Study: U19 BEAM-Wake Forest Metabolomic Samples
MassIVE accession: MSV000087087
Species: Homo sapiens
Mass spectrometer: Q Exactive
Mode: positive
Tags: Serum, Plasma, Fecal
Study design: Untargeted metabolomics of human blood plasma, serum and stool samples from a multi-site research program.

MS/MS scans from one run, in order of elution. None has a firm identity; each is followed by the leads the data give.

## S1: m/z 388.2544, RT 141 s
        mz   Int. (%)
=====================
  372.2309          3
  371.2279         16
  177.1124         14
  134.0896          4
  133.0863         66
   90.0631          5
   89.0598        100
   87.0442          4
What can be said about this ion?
[M+NH4]+ of C16H34O9, probably Octaethylene glycol, OCCOCCOCCOCCOCCOCCOCCOCCO. Class: Organooxygen compounds.
Peak formulas, by exact mass: 371.2279: C16H35O9+; 177.1124: C8H17O4+ (piece *CCOCCOCCOCCO); 133.0863: C6H13O3+ (piece *CCOCCOCCO); 89.0598: C4H9O2+ (piece *CCOCCO); 87.0442: C4H7O2+
Chance of each structure for C16H34O9 [M+NH4]+: Octaethylene glycol, OCCOCCOCCOCCOCCOCCOCCOCCO: 74%; something else: 26%

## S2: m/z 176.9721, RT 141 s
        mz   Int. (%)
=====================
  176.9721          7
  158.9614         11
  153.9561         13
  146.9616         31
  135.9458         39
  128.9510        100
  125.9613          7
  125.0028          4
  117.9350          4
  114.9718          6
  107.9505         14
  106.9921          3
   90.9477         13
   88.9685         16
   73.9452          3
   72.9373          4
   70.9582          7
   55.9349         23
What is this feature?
Reads as inorganic or metal-containing ion.

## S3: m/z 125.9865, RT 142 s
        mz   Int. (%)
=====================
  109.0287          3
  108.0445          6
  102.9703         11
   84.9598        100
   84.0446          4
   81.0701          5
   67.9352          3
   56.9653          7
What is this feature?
Likely calcium adduct ion: CaC3H4NO2+.

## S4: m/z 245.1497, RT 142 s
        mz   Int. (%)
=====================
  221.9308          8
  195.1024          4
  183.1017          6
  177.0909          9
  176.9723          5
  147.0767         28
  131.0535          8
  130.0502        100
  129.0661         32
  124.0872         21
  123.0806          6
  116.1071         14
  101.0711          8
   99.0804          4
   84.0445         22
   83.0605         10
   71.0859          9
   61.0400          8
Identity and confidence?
[M+H]+ of C11H20N2O4, probably hexanoylglutamine, CCCCCC(=O)NC(CCC(N)=O)C(=O)O. Class: Carboxylic acids and derivatives.
Peak formulas, by exact mass: 183.1017: C10H15O3+; 147.0767: C5H11N2O3+ (piece *NC(CCC(N)=O)C(=O)O); 130.0502: C5H8NO3+ (piece *C(CCC(N)=O)C(=O)O); 129.0661: C5H9N2O2+; 123.0806: C8H11O+; 116.1071: C6H14NO+ (piece *NC(=O)CCCCC); 101.0711: C4H9N2O+; 84.0445: C4H6NO+; 83.0605: C4H7N2+; 71.0859: C5H11+ (piece *CCCCC)
Chance of each structure for C11H20N2O4 [M+H]+: hexanoylglutamine, CCCCCC(=O)NC(CCC(N)=O)C(=O)O: 74%; something else: 26%

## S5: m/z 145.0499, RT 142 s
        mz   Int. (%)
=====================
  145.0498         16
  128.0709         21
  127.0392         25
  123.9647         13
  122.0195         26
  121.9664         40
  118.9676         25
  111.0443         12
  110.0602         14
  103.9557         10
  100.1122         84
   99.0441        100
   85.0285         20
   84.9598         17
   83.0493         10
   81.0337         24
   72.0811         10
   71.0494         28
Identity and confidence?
Composition C6H9O4+; not identified further.

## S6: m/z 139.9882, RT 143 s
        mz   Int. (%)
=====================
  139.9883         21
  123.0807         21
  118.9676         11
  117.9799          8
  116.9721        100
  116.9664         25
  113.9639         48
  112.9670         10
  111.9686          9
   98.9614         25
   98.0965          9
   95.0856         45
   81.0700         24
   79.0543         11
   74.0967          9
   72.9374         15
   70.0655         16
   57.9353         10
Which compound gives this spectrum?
Reads as inorganic or metal-containing ion.

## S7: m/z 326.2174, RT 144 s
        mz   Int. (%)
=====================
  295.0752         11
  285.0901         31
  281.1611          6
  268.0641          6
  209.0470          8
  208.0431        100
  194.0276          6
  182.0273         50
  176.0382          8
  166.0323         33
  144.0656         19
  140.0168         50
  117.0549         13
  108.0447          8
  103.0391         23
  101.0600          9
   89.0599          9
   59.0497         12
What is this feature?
Ion formula probably C14H32NO7+. This scan alone may not settle the call. Some main peaks are unassigned, so the spectrum may be mixed.

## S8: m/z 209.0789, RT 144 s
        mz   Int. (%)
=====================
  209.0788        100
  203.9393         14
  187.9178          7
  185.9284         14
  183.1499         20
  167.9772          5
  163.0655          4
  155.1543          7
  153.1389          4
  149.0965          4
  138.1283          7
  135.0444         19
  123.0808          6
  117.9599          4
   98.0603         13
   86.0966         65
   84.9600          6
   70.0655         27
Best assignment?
Fragments with one fitting formula: 123.0808 C8H11O+, 98.0603 C5H8NO+, 70.0655 C4H8N+.
